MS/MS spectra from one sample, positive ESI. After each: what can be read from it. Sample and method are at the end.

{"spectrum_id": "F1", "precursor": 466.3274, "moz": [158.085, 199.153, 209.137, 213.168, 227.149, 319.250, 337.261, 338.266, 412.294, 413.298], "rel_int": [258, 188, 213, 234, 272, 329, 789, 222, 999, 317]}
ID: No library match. Formula: undetermined. Losses from the precursor: 3 H2O to 412.294. RT 4.8 min.

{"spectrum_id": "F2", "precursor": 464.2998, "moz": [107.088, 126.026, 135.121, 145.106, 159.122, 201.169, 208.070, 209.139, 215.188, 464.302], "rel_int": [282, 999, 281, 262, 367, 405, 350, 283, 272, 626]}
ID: Best ion formula, uncertain: C26H42NO6+. This scan alone may not settle the call. Some main peaks are unassigned, so the spectrum may be mixed. RT 4.3 min.

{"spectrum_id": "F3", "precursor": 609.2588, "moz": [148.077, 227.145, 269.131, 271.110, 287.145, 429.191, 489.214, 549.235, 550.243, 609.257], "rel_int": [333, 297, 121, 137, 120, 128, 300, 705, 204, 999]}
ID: C28H42NaO13+; most likely C28H42O13 as [M+Na]+. No structure assigned. This scan alone may not settle the call. RT 5.3 min.
Peak assignments: 609.257 precursor; 429.191 C22H30NaO7+; 227.145 C16H19O+

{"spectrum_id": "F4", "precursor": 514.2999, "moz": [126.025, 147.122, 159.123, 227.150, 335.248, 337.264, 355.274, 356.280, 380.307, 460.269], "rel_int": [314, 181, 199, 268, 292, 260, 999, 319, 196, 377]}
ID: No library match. Formula: undetermined. Losses from the precursor: 3 H2O to 460.269. RT 4.4 min.

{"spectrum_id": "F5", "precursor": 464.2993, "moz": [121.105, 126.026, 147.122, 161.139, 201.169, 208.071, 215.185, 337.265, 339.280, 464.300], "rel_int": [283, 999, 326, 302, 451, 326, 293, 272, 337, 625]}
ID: Best ion formula, uncertain: C26H42NO6+. This scan alone may not settle the call. Some main peaks are unassigned, so the spectrum may be mixed. RT 4.3 min.

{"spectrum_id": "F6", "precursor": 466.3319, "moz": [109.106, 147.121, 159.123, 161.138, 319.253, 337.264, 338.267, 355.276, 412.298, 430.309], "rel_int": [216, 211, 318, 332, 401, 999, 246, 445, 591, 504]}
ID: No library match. Formula: undetermined. Losses from the precursor: 2 H2O to 430.309, 3 H2O to 412.298. RT 4.6 min.

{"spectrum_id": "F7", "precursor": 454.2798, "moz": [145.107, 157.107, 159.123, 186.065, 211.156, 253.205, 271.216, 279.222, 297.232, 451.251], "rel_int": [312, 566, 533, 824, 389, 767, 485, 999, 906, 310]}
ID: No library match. Formula: undetermined. RT 3.9 min.

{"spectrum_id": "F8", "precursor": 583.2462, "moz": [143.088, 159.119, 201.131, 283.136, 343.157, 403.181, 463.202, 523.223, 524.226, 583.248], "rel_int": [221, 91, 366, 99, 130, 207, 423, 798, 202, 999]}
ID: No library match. Tentative formulas, best first: C26H39N4O9S+ (score 0.22, explains 94%). Losses from the precursor: C2H4O2 to 523.223, C6H12O6 to 403.181. RT 5.0 min.

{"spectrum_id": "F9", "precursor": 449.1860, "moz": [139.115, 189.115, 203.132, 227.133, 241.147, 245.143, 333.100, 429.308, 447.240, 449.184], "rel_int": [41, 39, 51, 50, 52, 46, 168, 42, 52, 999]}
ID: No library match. Formula: undetermined. RT 5.1 min.

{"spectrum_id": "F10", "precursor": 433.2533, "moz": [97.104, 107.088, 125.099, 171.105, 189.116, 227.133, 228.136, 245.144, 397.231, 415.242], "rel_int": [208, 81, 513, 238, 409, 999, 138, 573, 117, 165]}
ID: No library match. Formula: undetermined. Losses from the precursor: H2O to 415.242, 2 H2O to 397.231. RT 4.9 min.

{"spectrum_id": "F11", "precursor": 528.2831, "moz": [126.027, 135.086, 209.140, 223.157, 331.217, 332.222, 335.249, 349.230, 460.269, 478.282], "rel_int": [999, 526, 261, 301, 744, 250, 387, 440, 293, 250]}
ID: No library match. Formula: undetermined. RT 3.9 min.

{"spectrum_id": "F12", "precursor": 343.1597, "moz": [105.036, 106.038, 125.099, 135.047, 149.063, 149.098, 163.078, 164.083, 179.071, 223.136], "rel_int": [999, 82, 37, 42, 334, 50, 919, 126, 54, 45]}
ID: Best ion formula, uncertain: C20H24ClN2O+. This scan alone may not settle the call. Some main peaks are unassigned, so the spectrum may be mixed. RT 5.0 min.

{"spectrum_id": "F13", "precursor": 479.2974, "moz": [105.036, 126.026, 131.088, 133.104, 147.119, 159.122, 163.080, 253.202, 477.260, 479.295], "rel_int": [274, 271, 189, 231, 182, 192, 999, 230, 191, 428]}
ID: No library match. Formula: undetermined. RT 4.5 min.

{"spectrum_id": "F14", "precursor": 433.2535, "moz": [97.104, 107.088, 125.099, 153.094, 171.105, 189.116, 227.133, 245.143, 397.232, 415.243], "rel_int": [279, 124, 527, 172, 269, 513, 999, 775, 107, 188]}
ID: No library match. Formula: undetermined. Losses from the precursor: H2O to 415.243, 2 H2O to 397.232. RT 4.9 min.

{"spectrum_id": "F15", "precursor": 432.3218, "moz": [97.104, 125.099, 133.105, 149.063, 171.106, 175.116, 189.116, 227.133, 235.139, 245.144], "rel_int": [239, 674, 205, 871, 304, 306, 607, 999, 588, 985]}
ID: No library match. Formula: undetermined. RT 4.8 min.

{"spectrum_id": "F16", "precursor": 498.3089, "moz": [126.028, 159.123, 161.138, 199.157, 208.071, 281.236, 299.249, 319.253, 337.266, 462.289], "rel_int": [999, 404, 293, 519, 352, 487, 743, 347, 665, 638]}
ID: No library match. Formula: undetermined. Losses from the precursor: 2 H2O to 462.289. RT 4.2 min.

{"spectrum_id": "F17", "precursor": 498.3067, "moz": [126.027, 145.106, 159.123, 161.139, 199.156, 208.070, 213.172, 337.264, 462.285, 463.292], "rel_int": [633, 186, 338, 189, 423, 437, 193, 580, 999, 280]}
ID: Best ion formula, uncertain: C26H44NO8+. This ion alone may not settle the call. RT 4.0 min.
Peak assignments: 462.285 C26H40NO6+

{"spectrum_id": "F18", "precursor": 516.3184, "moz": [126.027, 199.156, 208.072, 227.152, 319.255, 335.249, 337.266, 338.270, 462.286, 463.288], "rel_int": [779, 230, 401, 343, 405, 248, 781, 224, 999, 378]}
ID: Best ion formula, uncertain: C26H46NO9+. This scan alone may not settle the call. RT 4.0 min.

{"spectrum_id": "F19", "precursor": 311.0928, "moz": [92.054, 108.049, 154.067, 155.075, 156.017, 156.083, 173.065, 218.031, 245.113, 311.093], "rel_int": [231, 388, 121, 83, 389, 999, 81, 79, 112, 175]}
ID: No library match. Formula: undetermined. RT 3.9 min.

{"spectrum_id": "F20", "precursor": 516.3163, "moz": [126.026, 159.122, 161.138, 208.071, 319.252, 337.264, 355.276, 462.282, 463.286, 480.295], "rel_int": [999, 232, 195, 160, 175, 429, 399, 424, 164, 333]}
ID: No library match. Formula: undetermined. Losses from the precursor: 2 H2O to 480.295, 3 H2O to 462.282. RT 4.3 min.

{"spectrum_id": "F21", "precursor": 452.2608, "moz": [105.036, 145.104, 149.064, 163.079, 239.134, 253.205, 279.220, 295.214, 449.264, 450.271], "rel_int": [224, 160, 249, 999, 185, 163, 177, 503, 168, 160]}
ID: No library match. Tentative formulas, best first: C23H38N3O4S+ (score 0.12, explains 87%). RT 4.5 min.

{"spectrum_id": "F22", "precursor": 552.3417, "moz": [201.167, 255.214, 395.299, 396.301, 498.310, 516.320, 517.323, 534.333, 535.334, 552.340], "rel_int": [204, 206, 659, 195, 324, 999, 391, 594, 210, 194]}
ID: Best ion formula, uncertain: C30H50NO6S+. Class: Steroids and steroid derivatives. RT 5.2 min.
Peak assignments: 552.340 precursor; 516.320 C30H46NO4S+; 255.214 C16H31S+; 201.167 C12H25S+

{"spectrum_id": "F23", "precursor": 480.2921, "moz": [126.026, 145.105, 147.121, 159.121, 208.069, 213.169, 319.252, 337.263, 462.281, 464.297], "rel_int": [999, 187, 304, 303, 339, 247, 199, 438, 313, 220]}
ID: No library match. Tentative formulas, best first: C25H42N3O4S+ (score 0.14, explains 92%). Losses from the precursor: H2O to 462.281. RT 4.4 min.

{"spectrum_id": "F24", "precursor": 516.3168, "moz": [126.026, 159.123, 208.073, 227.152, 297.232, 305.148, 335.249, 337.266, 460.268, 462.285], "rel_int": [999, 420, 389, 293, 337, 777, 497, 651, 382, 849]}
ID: Best ion formula, uncertain: C26H46NO9+. This scan alone may not settle the call. RT 3.9 min.
Peak assignments: 462.285 C26H40NO6+

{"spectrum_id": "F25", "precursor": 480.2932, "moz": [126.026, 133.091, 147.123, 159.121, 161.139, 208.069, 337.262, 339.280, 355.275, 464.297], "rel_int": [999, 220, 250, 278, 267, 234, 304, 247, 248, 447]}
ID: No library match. Formula: undetermined. Low-mass fragments fit 161.139 C6H17N4O+. RT 4.3 min.

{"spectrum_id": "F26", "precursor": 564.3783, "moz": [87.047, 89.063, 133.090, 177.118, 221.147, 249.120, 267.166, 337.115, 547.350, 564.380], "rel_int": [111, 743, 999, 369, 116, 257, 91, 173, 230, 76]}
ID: Best ion formula, uncertain: C28H54NO10+. This spectrum alone may not be enough to confirm it. RT 3.3 min.
Peak assignments: 564.380 precursor; 547.350 C28H51O10+; 337.115 C13H21O10+

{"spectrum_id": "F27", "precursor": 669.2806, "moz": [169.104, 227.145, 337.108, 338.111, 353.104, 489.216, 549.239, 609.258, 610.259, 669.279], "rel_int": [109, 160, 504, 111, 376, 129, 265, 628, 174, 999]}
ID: Best ion formula, uncertain: C30H46NaO15+. RT 5.3 min.
Peak assignments: 669.279 precursor; 549.239 C28H37O11+; 489.216 C19H37O14+; 227.145 C16H19O+

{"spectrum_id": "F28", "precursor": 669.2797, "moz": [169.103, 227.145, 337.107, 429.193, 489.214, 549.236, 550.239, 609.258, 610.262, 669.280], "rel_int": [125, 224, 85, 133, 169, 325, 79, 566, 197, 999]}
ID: Best ion formula, uncertain: C30H46NaO15+. RT 5.3 min.
Peak assignments: 669.280 precursor; 489.214 C24H34NaO9+; 227.145 C16H19O+; 169.103 C13H13+

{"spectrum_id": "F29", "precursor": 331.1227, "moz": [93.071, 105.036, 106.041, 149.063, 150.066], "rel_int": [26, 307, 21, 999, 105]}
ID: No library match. Tentative formulas, best first: C16H19N4O2S+ (score 0.52, explains 83%). If right, neutral C16H18N4O2S, [M+H]+. RT 4.8 min.

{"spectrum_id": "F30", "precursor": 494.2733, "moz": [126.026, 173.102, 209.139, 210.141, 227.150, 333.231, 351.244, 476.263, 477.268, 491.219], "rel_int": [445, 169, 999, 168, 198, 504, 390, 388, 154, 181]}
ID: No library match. Formula: undetermined. Losses from the precursor: H2O to 476.263. RT 4.4 min.

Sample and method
Organism or sample type: Homo sapiens
Mass spectrometer: maXis
Study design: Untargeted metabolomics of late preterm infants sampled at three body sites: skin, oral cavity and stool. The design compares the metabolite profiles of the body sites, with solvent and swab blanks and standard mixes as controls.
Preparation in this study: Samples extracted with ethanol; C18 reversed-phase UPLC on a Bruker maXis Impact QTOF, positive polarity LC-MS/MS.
Method: C18 RP-UPLC maXis Impact positive mode
Clinical group: healthy late preterm infant
Material: feces
Keywords: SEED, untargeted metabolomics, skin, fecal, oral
